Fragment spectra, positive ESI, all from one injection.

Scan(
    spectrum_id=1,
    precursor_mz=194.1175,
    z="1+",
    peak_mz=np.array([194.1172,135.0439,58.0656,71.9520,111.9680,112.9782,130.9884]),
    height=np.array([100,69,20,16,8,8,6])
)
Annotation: C11H16NO2+; most likely C11H16NO2 as [M]+. No structure assigned. Estimated probability 0.81. Observed at 3.1 min.
Assigned peaks: 194.1172 precursor; 135.0439 C8H7O2+ loss of C3H9N; 58.0656 C3H8N+ loss of C8H8O2
Structure candidates for C11H16NO2 [M]+, most likely first: 0.48 (4-carboxyphenyl)methyl-trimethylazanium, C[N+](C)(C)Cc1ccc(C(=O)O)cc1; 0.03 (3-carboxyphenyl)methyl-trimethylazanium, C[N+](C)(C)Cc1cccc(C(=O)O)c1; 0.49 other

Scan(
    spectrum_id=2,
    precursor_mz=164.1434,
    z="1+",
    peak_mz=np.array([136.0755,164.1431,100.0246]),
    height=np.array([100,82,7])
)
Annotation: Composition C11H18N+; not identified further. Observed at 3.1 min.

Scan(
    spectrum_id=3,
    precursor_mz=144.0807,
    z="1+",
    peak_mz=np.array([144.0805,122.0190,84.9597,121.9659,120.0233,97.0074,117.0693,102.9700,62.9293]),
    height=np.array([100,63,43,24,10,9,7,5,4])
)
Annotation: Best ion formula, uncertain: C10H10N+. Another ion of the same compound would help confirm this. Some main peaks are unassigned, so the spectrum may be mixed. Observed at 3.1 min.

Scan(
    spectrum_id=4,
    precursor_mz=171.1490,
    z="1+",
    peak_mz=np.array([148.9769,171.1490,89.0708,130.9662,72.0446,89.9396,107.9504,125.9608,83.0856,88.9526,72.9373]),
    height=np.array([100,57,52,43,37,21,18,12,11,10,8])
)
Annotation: Best ion formula, uncertain: C9H19N2O+. Some main peaks are unassigned, so the spectrum may be mixed. Observed at 3.3 min.

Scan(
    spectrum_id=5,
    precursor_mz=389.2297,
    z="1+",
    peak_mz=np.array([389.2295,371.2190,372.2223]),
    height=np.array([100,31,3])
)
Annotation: [M+Na]+ of C21H34O5; best candidate, uncertain: Arbaprostil, CCCCCC(C)(O)C=CC1C(O)CC(=O)C1CC=CCCCC(=O)O. Estimated probability 0.56. Observed at 3.4 min.
Assigned peaks: 389.2295 precursor; 371.2190 C21H32NaO4+ loss of H2O
Structure candidates for C21H34O5 [M+Na]+, most likely first: 0.56 Arbaprostil, CCCCCC(C)(O)C=CC1C(O)CC(=O)C1CC=CCCCC(=O)O; 0.08 15(R)-15-methyl Prostaglandin D2, CCCCCC(C)(O)C=CC1C(=O)CC(O)C1CC=CCCCC(=O)O; 0.05 CCCCC(C)C(O)C=CC1C(O)CC(=O)C1CC=CCCCC(=O)O; 0.31 other

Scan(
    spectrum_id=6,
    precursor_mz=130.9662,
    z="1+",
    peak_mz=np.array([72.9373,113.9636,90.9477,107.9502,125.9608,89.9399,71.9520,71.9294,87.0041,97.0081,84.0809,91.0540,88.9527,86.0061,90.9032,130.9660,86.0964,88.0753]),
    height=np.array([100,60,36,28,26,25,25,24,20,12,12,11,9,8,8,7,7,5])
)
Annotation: Reads as inorganic or metal-containing ion. Estimated probability 0.80. Observed at 3.4 min.

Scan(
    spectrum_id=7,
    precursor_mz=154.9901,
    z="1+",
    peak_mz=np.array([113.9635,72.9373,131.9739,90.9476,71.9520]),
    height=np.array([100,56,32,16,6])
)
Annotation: Reads as inorganic or metal-containing ion. Estimated probability 0.80. Observed at 3.5 min.

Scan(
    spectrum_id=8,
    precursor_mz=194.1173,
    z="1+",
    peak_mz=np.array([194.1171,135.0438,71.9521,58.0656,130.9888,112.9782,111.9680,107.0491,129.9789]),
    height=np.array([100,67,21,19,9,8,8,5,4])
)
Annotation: C11H16NO2+; most likely C11H16NO2 as [M]+. No structure assigned. Estimated probability 0.81. Observed at 3.5 min.
Assigned peaks: 194.1171 precursor; 135.0438 C8H7O2+ loss of C3H9N; 107.0491 C7H7O+ loss of C4H9NO; 58.0656 C3H8N+ loss of C8H8O2
Structure candidates for C11H16NO2 [M]+, most likely first: 0.48 (4-carboxyphenyl)methyl-trimethylazanium, C[N+](C)(C)Cc1ccc(C(=O)O)cc1; 0.03 (3-carboxyphenyl)methyl-trimethylazanium, C[N+](C)(C)Cc1cccc(C(=O)O)c1; 0.49 other

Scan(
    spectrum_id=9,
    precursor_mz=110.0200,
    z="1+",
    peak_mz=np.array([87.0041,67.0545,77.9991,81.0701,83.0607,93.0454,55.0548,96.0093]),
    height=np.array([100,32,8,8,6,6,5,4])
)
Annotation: Reads as magnesium adduct ion (MgC2H4N3O+). A better scan would help confirm this. Estimated probability 0.90. Observed at 3.5 min.

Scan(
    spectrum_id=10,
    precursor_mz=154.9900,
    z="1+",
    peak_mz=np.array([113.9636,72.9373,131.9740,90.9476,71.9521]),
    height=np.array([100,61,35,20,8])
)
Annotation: Reads as inorganic or metal-containing ion. Estimated probability 0.80. Observed at 3.6 min.

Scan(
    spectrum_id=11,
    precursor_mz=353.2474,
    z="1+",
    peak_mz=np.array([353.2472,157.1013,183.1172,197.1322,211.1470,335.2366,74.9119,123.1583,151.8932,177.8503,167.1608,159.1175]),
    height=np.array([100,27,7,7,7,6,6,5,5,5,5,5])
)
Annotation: Best ion formula, uncertain: C24H33O2+. Estimated probability 0.82. Observed at 3.7 min.
Assigned peaks: 353.2472 precursor; 335.2366 C24H31O+ loss of H2O; 211.1470 C16H19+ loss of C8H14O2; 197.1322 C15H17+ loss of C9H16O2; 183.1172 C14H15+ loss of C10H18O2; 159.1175 C12H15+ loss of C12H18O2; 157.1013 C12H13+ loss of C12H20O2
Structure candidates for C24H32O2 [M+H]+, most likely first: 0.23 C=CC1CC2=CC(=O)CCC2C2CCC3(CC)C(CCC34C=CCO4)C12; 0.06 C=CC1CC23CCC1(C(C)=O)C2(C)CCC1C2CCC(=O)C=C2CCC13; 0.05 C=CC1(OC(C)=O)CCC2C3C=C(C)C4=C=CCCC4(C)C3CCC21C; 0.03 CC(=O)C12CC=CCC1CC1C3CCC4=CC(=O)CCC4C3CCC12C; 0.63 other

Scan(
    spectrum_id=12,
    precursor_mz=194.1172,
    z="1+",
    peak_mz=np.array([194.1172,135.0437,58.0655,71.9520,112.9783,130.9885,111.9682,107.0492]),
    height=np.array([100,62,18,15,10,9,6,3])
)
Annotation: C11H16NO2+; most likely C11H16NO2 as [M]+. No structure assigned. Estimated probability 0.81. Observed at 3.7 min.
Assigned peaks: 194.1172 precursor; 135.0437 C8H7O2+ loss of C3H9N; 107.0492 C7H7O+ loss of C4H9NO; 58.0655 C3H8N+ loss of C8H8O2
Structure candidates for C11H16NO2 [M]+, most likely first: 0.48 (4-carboxyphenyl)methyl-trimethylazanium, C[N+](C)(C)Cc1ccc(C(=O)O)cc1; 0.03 (3-carboxyphenyl)methyl-trimethylazanium, C[N+](C)(C)Cc1cccc(C(=O)O)c1; 0.49 other

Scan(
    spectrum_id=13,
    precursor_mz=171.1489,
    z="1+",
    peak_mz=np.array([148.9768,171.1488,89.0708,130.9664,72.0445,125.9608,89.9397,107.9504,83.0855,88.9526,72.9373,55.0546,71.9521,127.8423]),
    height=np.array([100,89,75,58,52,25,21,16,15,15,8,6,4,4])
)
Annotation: Best ion formula, uncertain: C9H19N2O+. Observed at 3.7 min.

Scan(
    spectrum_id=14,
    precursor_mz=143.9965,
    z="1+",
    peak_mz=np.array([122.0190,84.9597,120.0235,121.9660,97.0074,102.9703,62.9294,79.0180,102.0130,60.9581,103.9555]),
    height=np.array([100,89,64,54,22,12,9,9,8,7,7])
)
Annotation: Reads as inorganic or metal-containing ion. A better scan would help confirm this. Estimated probability 0.78. Observed at 3.8 min.

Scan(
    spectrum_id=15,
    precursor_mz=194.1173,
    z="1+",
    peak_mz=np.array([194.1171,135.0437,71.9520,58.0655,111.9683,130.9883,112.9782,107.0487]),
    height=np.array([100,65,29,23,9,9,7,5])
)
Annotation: C11H16NO2+; most likely C11H16NO2 as [M]+. No structure assigned. Estimated probability 0.81. Observed at 3.9 min.
Assigned peaks: 194.1171 precursor; 135.0437 C8H7O2+ loss of C3H9N; 107.0487 C7H7O+ loss of C4H9NO; 58.0655 C3H8N+ loss of C8H8O2
Structure candidates for C11H16NO2 [M]+, most likely first: 0.48 (4-carboxyphenyl)methyl-trimethylazanium, C[N+](C)(C)Cc1ccc(C(=O)O)cc1; 0.03 (3-carboxyphenyl)methyl-trimethylazanium, C[N+](C)(C)Cc1cccc(C(=O)O)c1; 0.49 other

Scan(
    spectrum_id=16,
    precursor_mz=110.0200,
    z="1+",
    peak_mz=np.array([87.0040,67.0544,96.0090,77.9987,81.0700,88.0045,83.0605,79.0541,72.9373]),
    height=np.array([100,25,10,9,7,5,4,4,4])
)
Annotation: Reads as magnesium adduct ion (MgC2H4N3O+). A better scan would help confirm this. Estimated probability 0.90. Observed at 3.9 min.

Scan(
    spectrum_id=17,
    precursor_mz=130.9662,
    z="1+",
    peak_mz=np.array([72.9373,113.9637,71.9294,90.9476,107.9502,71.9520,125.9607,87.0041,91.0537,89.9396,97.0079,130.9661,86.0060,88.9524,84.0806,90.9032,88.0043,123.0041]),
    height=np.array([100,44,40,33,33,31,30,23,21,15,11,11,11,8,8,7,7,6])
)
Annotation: Reads as inorganic or metal-containing ion. Estimated probability 0.80. Observed at 4.0 min.

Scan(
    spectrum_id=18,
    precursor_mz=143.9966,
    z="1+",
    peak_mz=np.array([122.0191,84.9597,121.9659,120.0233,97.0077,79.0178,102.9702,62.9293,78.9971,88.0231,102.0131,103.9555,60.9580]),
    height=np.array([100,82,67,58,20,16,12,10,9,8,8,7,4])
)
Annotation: Reads as inorganic or metal-containing ion. A better scan would help confirm this. Estimated probability 0.78. Observed at 4.0 min.

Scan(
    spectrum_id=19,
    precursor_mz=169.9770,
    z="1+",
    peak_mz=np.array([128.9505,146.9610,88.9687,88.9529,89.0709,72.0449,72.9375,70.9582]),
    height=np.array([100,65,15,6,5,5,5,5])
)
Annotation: Reads as inorganic or metal-containing ion. Estimated probability 0.80. Observed at 4.0 min.

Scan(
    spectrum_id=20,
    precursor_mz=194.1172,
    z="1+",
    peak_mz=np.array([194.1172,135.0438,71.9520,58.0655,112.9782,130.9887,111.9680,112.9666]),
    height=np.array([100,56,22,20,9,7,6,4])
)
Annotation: C11H16NO2+; most likely C11H16NO2 as [M]+. No structure assigned. Estimated probability 0.81. Observed at 4.0 min.
Assigned peaks: 194.1172 precursor; 135.0438 C8H7O2+ loss of C3H9N; 58.0655 C3H8N+ loss of C8H8O2
Structure candidates for C11H16NO2 [M]+, most likely first: 0.48 (4-carboxyphenyl)methyl-trimethylazanium, C[N+](C)(C)Cc1ccc(C(=O)O)cc1; 0.03 (3-carboxyphenyl)methyl-trimethylazanium, C[N+](C)(C)Cc1cccc(C(=O)O)c1; 0.49 other

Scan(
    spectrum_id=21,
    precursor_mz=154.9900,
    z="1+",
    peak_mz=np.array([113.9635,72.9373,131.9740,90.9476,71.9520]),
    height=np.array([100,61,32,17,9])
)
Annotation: Reads as inorganic or metal-containing ion. Estimated probability 0.80. Observed at 4.0 min.

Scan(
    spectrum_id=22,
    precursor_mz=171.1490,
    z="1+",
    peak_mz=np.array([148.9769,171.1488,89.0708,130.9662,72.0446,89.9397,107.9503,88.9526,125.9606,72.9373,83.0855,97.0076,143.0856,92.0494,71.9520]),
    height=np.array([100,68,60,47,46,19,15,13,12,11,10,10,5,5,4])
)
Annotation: Best ion formula, uncertain: C9H19N2O+. Some main peaks are unassigned, so the spectrum may be mixed. Observed at 4.1 min.

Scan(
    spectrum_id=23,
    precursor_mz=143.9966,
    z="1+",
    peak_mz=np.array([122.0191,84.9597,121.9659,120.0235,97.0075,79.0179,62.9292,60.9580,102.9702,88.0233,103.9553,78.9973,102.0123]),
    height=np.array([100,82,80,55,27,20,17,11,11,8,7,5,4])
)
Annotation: Reads as inorganic or metal-containing ion. A better scan would help confirm this. Estimated probability 0.78. Observed at 4.2 min.

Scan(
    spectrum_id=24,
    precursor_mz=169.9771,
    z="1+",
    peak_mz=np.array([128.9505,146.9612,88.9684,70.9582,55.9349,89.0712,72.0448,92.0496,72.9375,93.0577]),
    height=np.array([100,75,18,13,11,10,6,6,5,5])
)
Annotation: Reads as inorganic or metal-containing ion. Estimated probability 0.80. Observed at 4.2 min.

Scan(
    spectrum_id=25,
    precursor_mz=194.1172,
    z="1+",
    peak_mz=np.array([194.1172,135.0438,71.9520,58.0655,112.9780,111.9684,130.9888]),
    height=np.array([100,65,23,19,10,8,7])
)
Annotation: C11H16NO2+; most likely C11H16NO2 as [M]+. No structure assigned. Estimated probability 0.81. Observed at 4.2 min.
Assigned peaks: 194.1172 precursor; 135.0438 C8H7O2+ loss of C3H9N; 58.0655 C3H8N+ loss of C8H8O2
Structure candidates for C11H16NO2 [M]+, most likely first: 0.48 (4-carboxyphenyl)methyl-trimethylazanium, C[N+](C)(C)Cc1ccc(C(=O)O)cc1; 0.03 (3-carboxyphenyl)methyl-trimethylazanium, C[N+](C)(C)Cc1cccc(C(=O)O)c1; 0.49 other

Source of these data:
Source: Rattus
MS platform: Q Exactive
Preparation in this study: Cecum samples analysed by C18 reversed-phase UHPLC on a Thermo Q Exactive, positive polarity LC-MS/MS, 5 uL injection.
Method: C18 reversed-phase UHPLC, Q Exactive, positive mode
Material: cecum
Title: SEED - Rat Cecum
Tags: SEED, CMI, rat, cecum
